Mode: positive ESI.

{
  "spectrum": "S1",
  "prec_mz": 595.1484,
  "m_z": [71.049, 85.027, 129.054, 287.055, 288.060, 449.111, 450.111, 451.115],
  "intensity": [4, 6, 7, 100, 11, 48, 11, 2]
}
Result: Ion C30H27O13+, likely [M+H]+ of C30H26O13; structure open. Estimated probability 0.73. RT 5.8 min.
Candidates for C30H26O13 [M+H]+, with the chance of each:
- Tiliroside, O=C(C=Cc1ccc(O)cc1)OCC1OC(Oc2c(-c3ccc(O)cc3)oc3cc(O)cc(O)c3c2=O)C(O)C(O)C1O: 10%
- buddlenoid A, O=C(C=Cc1ccc(O)cc1)OCC1OC(Oc2cc(O)c3c(=O)c(O)c(-c4ccc(O)cc4)oc3c2)C(O)C(O)C1O: 5%
- O=C(C=Cc1ccc(O)cc1)OCC1OC(Oc2cc3c(O)cc(=O)cc-3oc2-c2ccc(O)c(O)c2)C(O)C(O)C1O: 4%
- 7-O-(4-Hydroxycinnamoyl) astragalin, O=C(C=Cc1ccc(O)cc1)Oc1cc(O)c2c(=O)c(OC3OC(CO)C(O)C(O)C3O)c(-c3ccc(O)cc3)oc2c1: 3%
- none of these: 78%
Peaks:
- 85.027 = C4H5O2+
- 129.054 = C6H9O3+
- 287.055 = C15H11O6+
- 449.111 = C21H21O11+

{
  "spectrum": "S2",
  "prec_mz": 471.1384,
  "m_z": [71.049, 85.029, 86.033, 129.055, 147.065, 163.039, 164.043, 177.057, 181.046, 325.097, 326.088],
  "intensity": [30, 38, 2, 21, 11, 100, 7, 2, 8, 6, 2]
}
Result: Reads as metal adduct ion. Estimated probability 0.58. RT 5.9 min.

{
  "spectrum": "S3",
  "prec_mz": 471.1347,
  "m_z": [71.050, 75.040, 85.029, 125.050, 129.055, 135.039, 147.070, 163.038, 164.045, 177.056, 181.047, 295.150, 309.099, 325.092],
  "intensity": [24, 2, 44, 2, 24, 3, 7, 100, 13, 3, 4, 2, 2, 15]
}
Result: Reads as metal adduct ion. Estimated probability 0.58. RT 5.8 min.

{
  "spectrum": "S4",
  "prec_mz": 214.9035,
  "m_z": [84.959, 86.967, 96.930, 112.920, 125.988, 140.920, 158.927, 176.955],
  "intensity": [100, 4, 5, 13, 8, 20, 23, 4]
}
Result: Reads as inorganic or metal-containing ion. Estimated probability 0.80. RT 0.7 min.

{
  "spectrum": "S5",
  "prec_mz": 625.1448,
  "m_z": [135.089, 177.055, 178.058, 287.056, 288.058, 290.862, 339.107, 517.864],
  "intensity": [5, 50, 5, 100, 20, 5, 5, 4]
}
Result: Tentatively COc1cc(C=CC(=O)OCC2OC(Oc3cc(O)c4c(=O)cc(-c5ccc(O)c(O)c5)oc4c3)C(O)C(O)C2O)ccc1O or a related isomer (C31H28O14, [M+H]+). Likely class: Flavonoids. Estimated probability 0.51. RT 8.1 min.
Candidates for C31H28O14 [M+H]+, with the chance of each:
- Buddlenoid b, COc1cc(C=CC(=O)OCC2OC(Oc3cc(O)c4c(=O)c(O)c(-c5ccc(O)cc5)oc4c3)C(O)C(O)C2O)ccc1O: 10%
- COc1cc(C=CC(=O)OCC2OC(Oc3cc(O)c4c(=O)cc(-c5ccc(O)c(O)c5)oc4c3)C(O)C(O)C2O)ccc1O: 4%
- none of these: 86%
Peaks:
- 177.055 = C10H9O3+
- 287.056 = C15H11O6+
- 339.107 = C16H19O8+

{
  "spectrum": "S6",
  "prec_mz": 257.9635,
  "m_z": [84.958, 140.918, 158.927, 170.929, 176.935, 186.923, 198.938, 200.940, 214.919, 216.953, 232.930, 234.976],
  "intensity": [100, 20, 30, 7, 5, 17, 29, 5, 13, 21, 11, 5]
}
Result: Reads as inorganic or metal-containing ion. Estimated probability 0.80. RT 0.7 min.

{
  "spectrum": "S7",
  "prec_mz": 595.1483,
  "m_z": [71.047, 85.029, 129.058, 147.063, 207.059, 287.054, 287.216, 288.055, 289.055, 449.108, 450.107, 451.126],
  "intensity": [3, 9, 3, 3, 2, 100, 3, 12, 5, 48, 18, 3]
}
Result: Ion C30H27O13+, likely [M+H]+ of C30H26O13; structure open. Likely class: Flavonoids. Estimated probability 0.73. RT 5.4 min.
Candidates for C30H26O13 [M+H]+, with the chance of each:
- Tiliroside, O=C(C=Cc1ccc(O)cc1)OCC1OC(Oc2c(-c3ccc(O)cc3)oc3cc(O)cc(O)c3c2=O)C(O)C(O)C1O: 10%
- buddlenoid A, O=C(C=Cc1ccc(O)cc1)OCC1OC(Oc2cc(O)c3c(=O)c(O)c(-c4ccc(O)cc4)oc3c2)C(O)C(O)C1O: 5%
- O=C(C=Cc1ccc(O)cc1)OCC1OC(Oc2cc3c(O)cc(=O)cc-3oc2-c2ccc(O)c(O)c2)C(O)C(O)C1O: 4%
- 7-O-(4-Hydroxycinnamoyl) astragalin, O=C(C=Cc1ccc(O)cc1)Oc1cc(O)c2c(=O)c(OC3OC(CO)C(O)C(O)C3O)c(-c3ccc(O)cc3)oc2c1: 3%
- none of these: 78%
Peaks:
- 85.029 = C4H5O2+
- 287.054 = C15H11O6+
- 449.108 = C21H21O11+

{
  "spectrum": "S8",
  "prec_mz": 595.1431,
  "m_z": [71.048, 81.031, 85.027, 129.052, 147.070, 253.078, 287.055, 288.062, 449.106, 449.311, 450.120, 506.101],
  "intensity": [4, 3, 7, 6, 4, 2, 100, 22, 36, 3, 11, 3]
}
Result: Ion C30H27O13+, likely [M+H]+ of C30H26O13; structure open. Likely class: Flavonoids. Estimated probability 0.72. RT 5.4 min.
Candidates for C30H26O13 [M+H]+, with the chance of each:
- Tiliroside, O=C(C=Cc1ccc(O)cc1)OCC1OC(Oc2c(-c3ccc(O)cc3)oc3cc(O)cc(O)c3c2=O)C(O)C(O)C1O: 10%
- buddlenoid A, O=C(C=Cc1ccc(O)cc1)OCC1OC(Oc2cc(O)c3c(=O)c(O)c(-c4ccc(O)cc4)oc3c2)C(O)C(O)C1O: 5%
- O=C(C=Cc1ccc(O)cc1)OCC1OC(Oc2cc3c(O)cc(=O)cc-3oc2-c2ccc(O)c(O)c2)C(O)C(O)C1O: 4%
- 7-O-(4-Hydroxycinnamoyl) astragalin, O=C(C=Cc1ccc(O)cc1)Oc1cc(O)c2c(=O)c(OC3OC(CO)C(O)C(O)C3O)c(-c3ccc(O)cc3)oc2c1: 3%
- none of these: 78%
Peaks:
- 85.027 = C4H5O2+
- 287.055 = C15H11O6+

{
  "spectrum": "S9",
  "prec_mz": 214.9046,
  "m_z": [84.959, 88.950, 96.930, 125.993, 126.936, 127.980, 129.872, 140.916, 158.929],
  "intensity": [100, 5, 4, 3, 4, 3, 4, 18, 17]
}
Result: Reads as inorganic or metal-containing ion. Estimated probability 0.80. RT 0.7 min.

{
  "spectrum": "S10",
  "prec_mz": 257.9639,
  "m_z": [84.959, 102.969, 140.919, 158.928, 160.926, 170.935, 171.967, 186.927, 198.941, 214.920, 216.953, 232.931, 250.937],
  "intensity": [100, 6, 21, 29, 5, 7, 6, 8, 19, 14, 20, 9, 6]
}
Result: Reads as inorganic or metal-containing ion. Estimated probability 0.80. RT 0.7 min.

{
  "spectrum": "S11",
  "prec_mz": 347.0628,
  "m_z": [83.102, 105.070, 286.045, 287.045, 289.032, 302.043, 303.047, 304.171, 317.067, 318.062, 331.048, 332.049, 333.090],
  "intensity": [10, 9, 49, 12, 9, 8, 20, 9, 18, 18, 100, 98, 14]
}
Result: Reads as metal adduct ion. Estimated probability 0.53. RT 7.7 min.

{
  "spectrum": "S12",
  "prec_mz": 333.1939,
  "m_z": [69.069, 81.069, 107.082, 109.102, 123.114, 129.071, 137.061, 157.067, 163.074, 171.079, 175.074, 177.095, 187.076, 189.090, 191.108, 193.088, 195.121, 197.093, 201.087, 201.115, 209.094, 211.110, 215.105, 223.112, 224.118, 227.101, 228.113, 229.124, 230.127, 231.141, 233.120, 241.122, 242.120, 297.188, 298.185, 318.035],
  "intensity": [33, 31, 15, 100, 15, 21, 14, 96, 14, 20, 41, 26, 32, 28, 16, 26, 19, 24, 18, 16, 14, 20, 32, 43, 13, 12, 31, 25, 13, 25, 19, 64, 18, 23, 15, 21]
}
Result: Probably not a sample metabolite as such: calcium adduct ion, CaC15H33O5+. Estimated probability 0.56. RT 8.3 min.

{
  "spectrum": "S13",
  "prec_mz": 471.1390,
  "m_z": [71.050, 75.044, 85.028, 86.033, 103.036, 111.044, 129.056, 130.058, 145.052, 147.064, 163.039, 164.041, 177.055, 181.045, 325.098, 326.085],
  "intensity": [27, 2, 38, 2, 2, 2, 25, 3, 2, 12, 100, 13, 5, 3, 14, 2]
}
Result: Reads as metal adduct ion. Estimated probability 0.58. RT 6.0 min.

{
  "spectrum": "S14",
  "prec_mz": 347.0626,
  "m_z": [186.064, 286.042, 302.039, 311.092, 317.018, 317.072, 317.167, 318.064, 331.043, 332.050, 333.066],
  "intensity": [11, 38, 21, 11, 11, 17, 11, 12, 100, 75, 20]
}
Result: Reads as metal adduct ion. Estimated probability 0.53. RT 7.8 min.

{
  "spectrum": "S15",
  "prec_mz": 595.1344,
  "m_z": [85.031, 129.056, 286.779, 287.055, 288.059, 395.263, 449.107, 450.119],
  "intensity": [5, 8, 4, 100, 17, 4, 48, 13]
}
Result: Ion C30H27O13+, likely [M+H]+ of C30H26O13; structure open. Likely class: Flavonoids. Estimated probability 0.73. RT 5.3 min.
Candidates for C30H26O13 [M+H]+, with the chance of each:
- Tiliroside, O=C(C=Cc1ccc(O)cc1)OCC1OC(Oc2c(-c3ccc(O)cc3)oc3cc(O)cc(O)c3c2=O)C(O)C(O)C1O: 10%
- buddlenoid A, O=C(C=Cc1ccc(O)cc1)OCC1OC(Oc2cc(O)c3c(=O)c(O)c(-c4ccc(O)cc4)oc3c2)C(O)C(O)C1O: 5%
- O=C(C=Cc1ccc(O)cc1)OCC1OC(Oc2cc3c(O)cc(=O)cc-3oc2-c2ccc(O)c(O)c2)C(O)C(O)C1O: 4%
- 7-O-(4-Hydroxycinnamoyl) astragalin, O=C(C=Cc1ccc(O)cc1)Oc1cc(O)c2c(=O)c(OC3OC(CO)C(O)C(O)C3O)c(-c3ccc(O)cc3)oc2c1: 3%
- none of these: 78%
Peaks:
- 129.056 = C6H9O3+
- 287.055 = C15H11O6+
- 449.107 = C21H21O11+

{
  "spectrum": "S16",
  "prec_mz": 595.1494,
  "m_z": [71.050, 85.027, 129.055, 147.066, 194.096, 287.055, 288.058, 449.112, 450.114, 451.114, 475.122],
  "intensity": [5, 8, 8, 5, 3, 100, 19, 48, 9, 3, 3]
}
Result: Ion C30H27O13+, likely [M+H]+ of C30H26O13; structure open. Likely class: Flavonoids. Estimated probability 0.73. RT 5.3 min.
Candidates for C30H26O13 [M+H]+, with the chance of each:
- Tiliroside, O=C(C=Cc1ccc(O)cc1)OCC1OC(Oc2c(-c3ccc(O)cc3)oc3cc(O)cc(O)c3c2=O)C(O)C(O)C1O: 10%
- buddlenoid A, O=C(C=Cc1ccc(O)cc1)OCC1OC(Oc2cc(O)c3c(=O)c(O)c(-c4ccc(O)cc4)oc3c2)C(O)C(O)C1O: 5%
- O=C(C=Cc1ccc(O)cc1)OCC1OC(Oc2cc3c(O)cc(=O)cc-3oc2-c2ccc(O)c(O)c2)C(O)C(O)C1O: 4%
- 7-O-(4-Hydroxycinnamoyl) astragalin, O=C(C=Cc1ccc(O)cc1)Oc1cc(O)c2c(=O)c(OC3OC(CO)C(O)C(O)C3O)c(-c3ccc(O)cc3)oc2c1: 3%
- none of these: 78%
Peaks:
- 71.050 = C4H7O+
- 85.027 = C4H5O2+
- 129.055 = C6H9O3+
- 147.066 = C6H11O4+
- 287.055 = C15H11O6+
- 449.112 = C21H21O11+

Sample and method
Sample origin: Eremophila duttonii
Instrument: micrOTOF-Q II
Phylogenetic clade: h
Setting: eremean
Material: leaf extract
Title: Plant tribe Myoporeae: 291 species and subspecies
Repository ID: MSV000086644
